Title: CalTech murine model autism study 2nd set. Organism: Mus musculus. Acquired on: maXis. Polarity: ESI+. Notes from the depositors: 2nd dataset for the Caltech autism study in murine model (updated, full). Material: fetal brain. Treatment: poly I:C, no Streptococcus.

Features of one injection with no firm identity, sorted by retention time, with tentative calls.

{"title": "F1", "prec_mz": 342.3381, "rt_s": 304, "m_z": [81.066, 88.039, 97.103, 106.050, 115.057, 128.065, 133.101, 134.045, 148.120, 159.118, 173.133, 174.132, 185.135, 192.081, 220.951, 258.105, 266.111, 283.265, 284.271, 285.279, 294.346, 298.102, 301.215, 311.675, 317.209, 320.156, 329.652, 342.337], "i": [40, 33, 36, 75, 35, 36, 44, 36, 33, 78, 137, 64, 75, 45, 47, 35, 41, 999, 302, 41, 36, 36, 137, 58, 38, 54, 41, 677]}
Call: Mass differences fit C3H9N to 283.265. Tentative composition C21H44NO2+.

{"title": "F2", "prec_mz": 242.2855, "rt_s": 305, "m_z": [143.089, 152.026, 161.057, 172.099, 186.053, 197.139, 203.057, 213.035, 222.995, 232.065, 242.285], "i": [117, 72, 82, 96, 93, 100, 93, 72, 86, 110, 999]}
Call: Tentative composition C16H36N+.

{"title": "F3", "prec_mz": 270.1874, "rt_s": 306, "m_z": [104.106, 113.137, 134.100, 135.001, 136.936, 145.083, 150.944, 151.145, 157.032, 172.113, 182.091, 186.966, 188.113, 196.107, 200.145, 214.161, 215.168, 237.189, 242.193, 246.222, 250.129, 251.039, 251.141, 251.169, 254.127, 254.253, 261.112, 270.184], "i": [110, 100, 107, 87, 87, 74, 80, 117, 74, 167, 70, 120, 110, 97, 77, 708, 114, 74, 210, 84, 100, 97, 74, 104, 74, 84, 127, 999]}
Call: Mass differences fit CO to 242.193. Tentative composition C18H24NO+.

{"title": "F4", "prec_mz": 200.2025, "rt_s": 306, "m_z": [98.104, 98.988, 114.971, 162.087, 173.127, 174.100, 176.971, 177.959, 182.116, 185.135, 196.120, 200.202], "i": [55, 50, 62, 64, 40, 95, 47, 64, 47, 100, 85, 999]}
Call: Tentative composition C12H26NO+. This scan alone may not settle the call.

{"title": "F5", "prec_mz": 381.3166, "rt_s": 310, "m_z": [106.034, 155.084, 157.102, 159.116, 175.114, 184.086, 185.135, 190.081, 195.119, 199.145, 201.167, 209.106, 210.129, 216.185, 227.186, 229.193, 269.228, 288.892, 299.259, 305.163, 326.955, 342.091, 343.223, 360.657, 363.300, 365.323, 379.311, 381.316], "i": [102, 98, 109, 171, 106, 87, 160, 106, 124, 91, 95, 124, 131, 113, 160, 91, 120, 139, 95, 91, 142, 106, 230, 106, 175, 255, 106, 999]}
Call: Tentative composition C22H41N2O3+. This scan alone may not settle the call.

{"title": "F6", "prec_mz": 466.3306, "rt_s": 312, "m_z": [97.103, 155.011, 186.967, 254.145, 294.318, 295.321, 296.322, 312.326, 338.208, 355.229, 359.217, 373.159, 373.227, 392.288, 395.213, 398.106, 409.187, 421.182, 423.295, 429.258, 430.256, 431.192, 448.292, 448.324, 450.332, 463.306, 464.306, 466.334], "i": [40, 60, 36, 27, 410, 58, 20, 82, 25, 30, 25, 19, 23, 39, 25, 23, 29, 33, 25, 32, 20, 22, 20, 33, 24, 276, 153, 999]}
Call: Likely the lipid LPE O-18:1 (C23H48NO6P, [M+H]+).

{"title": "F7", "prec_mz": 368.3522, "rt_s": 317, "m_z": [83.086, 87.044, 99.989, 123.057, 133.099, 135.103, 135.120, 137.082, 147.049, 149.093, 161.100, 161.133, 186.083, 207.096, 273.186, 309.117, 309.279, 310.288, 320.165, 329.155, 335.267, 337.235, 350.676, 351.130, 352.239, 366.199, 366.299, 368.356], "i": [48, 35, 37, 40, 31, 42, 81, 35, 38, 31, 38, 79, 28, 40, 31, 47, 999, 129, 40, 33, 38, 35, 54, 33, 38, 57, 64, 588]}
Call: Mass differences fit C3H9N to 309.279. Ion C23H46NO2+, likely [M]+ of C23H46NO2; structure open.

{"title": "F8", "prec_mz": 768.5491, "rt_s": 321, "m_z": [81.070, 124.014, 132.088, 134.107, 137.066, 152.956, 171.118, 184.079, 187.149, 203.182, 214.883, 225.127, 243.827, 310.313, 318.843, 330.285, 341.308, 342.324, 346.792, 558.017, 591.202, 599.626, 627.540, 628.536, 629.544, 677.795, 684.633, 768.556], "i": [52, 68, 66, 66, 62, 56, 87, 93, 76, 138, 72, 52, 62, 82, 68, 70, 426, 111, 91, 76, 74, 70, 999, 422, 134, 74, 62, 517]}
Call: Tentative composition C43H79NO8P+.
